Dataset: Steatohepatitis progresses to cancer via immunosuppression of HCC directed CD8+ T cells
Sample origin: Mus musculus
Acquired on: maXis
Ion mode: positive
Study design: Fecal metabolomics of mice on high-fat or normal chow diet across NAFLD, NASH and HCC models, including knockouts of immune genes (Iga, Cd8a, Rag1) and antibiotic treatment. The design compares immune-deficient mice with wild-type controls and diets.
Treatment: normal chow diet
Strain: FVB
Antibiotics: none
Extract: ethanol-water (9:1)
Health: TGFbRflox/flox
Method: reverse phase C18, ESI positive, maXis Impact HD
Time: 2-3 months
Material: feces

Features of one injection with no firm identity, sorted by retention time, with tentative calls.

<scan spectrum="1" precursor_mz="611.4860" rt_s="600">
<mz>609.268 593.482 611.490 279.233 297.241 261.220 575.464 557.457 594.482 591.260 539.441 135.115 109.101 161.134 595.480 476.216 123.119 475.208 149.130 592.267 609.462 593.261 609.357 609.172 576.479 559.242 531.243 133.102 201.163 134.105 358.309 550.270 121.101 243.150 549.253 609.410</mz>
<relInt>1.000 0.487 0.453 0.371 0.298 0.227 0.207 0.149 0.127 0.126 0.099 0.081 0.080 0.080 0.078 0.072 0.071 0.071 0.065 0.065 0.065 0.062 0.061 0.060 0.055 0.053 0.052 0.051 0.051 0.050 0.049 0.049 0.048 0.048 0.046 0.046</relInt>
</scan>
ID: Tentative composition C36H67O7+. A better scan would help confirm this.

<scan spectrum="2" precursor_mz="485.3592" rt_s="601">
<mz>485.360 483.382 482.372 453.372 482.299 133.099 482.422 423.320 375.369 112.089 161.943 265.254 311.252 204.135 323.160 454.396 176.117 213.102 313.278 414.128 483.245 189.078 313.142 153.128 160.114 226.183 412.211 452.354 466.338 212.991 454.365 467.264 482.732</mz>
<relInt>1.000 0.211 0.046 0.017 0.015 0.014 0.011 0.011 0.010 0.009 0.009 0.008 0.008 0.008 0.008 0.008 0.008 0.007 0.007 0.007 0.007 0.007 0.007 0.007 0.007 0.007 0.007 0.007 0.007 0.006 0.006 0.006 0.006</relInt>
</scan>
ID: Tentative composition C29H50NaO4+. Another ion of the same compound would help confirm this.

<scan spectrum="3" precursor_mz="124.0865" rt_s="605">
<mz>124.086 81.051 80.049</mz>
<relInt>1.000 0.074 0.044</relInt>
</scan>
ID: Tentative composition C6H10N3+. A better scan would help confirm this.

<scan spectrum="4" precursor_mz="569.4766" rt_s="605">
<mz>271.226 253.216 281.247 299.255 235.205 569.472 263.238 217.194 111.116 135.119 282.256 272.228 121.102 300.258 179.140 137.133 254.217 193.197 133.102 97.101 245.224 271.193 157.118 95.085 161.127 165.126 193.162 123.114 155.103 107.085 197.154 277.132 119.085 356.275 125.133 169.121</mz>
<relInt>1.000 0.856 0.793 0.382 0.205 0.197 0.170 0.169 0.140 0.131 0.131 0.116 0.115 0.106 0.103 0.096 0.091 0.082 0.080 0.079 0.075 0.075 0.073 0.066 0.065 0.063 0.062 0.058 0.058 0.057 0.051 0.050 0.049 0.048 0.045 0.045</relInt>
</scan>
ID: Tentative composition C34H65O6+.
Assigned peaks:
569.472 = precursor
281.247 = C18H33O2+
271.226 = C16H31O3+
253.216 = C16H29O2+
235.205 = C16H27O+
217.194 = C16H25+
169.121 = C10H17O2+
137.133 = C10H17+
125.133 = C9H17+
121.102 = C9H13+
119.085 = C9H11+
111.116 = C8H15+
107.085 = C8H11+
97.101 = C7H13+
95.085 = C7H11+

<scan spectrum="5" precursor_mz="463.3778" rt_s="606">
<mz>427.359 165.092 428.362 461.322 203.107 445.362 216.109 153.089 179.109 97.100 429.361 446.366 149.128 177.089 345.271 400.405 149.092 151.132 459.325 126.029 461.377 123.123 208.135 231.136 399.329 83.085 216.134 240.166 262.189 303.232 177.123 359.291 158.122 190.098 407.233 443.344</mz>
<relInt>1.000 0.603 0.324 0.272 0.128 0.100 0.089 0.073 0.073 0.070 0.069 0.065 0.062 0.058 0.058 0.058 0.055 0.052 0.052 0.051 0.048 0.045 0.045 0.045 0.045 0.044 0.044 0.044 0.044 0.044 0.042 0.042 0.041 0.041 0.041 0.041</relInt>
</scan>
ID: Ion C29H51O4+, likely [M+H]+ of C29H50O4; structure open.

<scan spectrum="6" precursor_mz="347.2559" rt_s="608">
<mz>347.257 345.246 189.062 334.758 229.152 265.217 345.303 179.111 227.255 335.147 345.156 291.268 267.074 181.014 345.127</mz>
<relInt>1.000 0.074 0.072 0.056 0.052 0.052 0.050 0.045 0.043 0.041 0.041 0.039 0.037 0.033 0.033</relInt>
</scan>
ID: Tentative composition C20H36NaO3+. A better scan would help confirm this.

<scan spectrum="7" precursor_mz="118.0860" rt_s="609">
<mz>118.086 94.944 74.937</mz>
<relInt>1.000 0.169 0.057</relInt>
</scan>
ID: Tentative composition C5H12NO2+.

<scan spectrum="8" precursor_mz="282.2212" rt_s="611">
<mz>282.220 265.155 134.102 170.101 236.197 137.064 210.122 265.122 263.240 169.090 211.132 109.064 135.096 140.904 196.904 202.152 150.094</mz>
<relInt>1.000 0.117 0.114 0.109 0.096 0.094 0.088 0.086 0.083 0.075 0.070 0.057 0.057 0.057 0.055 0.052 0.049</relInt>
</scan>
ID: Tentative composition C20H28N+. A better scan would help confirm this.
